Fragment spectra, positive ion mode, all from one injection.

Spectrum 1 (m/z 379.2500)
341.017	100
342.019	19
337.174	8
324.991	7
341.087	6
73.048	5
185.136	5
Likely siloxane background ion. Eluted at 321 s.

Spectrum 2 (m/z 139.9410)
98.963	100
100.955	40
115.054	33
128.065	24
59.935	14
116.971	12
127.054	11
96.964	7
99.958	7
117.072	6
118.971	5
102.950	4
Likely inorganic or metal-containing ion. Eluted at 324 s.

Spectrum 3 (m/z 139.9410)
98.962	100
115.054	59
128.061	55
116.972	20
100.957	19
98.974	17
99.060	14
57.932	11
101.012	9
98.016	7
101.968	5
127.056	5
Likely inorganic or metal-containing ion. Eluted at 325 s.

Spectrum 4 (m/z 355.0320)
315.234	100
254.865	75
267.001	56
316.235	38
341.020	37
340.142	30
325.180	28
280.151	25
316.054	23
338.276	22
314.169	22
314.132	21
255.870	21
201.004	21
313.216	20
Likely siloxane background ion. A better scan would help confirm this. Eluted at 329 s.

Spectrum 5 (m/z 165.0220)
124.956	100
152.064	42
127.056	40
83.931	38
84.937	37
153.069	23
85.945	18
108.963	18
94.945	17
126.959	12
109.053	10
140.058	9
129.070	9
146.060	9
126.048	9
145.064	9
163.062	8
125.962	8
Likely inorganic or metal-containing ion. Eluted at 331 s.

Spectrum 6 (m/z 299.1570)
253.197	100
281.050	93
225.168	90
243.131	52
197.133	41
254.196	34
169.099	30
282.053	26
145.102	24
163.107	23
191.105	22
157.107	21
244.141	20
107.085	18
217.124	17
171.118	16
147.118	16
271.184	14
By mass alone: 171.118 C13H15+, 145.102 C11H13+, 107.085 C8H11+. Eluted at 333 s.

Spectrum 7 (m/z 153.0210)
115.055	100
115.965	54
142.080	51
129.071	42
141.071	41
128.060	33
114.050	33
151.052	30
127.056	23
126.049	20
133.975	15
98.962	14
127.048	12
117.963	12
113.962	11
Unassigned. Eluted at 336 s.

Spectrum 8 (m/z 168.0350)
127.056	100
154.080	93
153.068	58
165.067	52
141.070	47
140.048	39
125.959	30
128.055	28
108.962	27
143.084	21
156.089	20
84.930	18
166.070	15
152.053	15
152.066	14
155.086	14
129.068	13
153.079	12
Losses from the precursor: C3H9N to 108.962. Eluted at 336 s.

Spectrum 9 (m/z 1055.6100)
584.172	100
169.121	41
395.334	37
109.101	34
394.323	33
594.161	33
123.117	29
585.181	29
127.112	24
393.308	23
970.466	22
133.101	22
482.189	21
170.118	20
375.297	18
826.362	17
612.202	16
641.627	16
By mass alone: 170.118 C9H16NO2+, 133.101 C10H13+, 127.112 C8H15O+, 123.117 C9H15+, 109.101 C8H13+. Eluted at 344 s.

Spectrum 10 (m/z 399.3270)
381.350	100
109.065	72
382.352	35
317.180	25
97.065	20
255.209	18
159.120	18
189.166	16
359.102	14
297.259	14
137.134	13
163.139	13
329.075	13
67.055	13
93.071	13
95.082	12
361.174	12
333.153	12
Ion formula probably C27H43O2+. Eluted at 344 s.

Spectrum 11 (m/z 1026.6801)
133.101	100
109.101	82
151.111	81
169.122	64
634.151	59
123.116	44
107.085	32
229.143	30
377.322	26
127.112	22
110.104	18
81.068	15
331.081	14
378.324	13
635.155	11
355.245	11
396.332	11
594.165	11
By mass alone: 133.101 C10H13+, 127.112 C8H15O+, 123.116 C9H15+, 109.101 C8H13+. Eluted at 345 s.

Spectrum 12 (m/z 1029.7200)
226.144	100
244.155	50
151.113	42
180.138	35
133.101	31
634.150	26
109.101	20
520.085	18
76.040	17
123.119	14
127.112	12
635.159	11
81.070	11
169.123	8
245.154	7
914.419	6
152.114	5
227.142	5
By mass alone: 169.123 C10H17O2+, 133.101 C10H13+, 109.101 C8H13+, 81.070 C6H9+, 76.040 C2H6NO2+. Eluted at 358 s.

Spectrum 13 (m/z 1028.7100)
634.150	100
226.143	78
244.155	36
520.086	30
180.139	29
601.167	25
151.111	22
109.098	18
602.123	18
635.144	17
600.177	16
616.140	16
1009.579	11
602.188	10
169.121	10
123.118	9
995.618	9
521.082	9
No annotation. Eluted at 359 s.

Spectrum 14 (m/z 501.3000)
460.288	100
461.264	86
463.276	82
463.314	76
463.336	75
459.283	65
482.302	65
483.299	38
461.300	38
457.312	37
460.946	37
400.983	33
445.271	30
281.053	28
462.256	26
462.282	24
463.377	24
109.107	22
Losses from the precursor: CO2 to 457.312. Eluted at 363 s.

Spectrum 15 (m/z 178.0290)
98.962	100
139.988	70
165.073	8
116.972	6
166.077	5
Likely inorganic or metal-containing ion. Eluted at 366 s.

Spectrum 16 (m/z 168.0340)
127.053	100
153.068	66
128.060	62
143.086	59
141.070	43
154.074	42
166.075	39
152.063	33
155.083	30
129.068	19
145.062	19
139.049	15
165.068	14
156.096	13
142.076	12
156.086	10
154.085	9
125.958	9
Unknown. Eluted at 367 s.

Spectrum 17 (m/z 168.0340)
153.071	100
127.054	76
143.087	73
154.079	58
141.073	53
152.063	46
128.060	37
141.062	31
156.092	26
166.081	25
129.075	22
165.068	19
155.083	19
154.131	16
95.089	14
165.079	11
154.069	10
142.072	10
No confident match or formula. Eluted at 368 s.

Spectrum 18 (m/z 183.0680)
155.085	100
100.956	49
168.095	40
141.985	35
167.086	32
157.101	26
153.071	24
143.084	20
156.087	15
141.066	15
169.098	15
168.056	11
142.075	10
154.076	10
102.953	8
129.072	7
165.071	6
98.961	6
By mass alone: 168.056 C10H6N3+. Eluted at 373 s.

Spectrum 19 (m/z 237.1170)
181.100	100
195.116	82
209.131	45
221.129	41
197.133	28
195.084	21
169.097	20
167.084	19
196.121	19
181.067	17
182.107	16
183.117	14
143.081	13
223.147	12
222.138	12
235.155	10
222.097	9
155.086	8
No annotation. Eluted at 373 s.

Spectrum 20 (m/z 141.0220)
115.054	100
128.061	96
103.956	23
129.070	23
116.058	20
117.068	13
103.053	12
No annotation. Eluted at 373 s.

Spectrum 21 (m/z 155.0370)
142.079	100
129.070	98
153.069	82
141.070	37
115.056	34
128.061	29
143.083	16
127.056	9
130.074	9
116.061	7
Not annotated. Eluted at 374 s.

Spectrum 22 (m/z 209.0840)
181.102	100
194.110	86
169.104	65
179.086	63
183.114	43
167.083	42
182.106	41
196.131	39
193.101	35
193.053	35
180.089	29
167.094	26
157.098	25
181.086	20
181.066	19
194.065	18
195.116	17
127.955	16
No confident match or formula. Eluted at 375 s.

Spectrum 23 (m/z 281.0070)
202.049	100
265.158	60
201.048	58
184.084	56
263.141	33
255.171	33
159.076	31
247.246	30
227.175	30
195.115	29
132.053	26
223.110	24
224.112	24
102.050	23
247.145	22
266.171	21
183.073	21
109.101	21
Unassigned. Eluted at 378 s.

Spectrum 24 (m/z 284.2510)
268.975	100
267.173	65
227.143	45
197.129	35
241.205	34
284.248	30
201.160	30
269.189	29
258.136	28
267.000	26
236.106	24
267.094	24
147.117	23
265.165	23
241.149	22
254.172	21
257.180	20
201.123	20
No annotation. Eluted at 380 s.

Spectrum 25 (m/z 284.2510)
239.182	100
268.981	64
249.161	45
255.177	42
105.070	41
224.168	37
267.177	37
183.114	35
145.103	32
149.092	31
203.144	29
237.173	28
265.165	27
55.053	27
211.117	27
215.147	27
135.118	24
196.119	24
Not annotated. Eluted at 381 s.

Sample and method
Mass spectrometer: Xevo TQ MS
Run type: pooled QC
Study: L psaliote H35 pure compared on three substrates
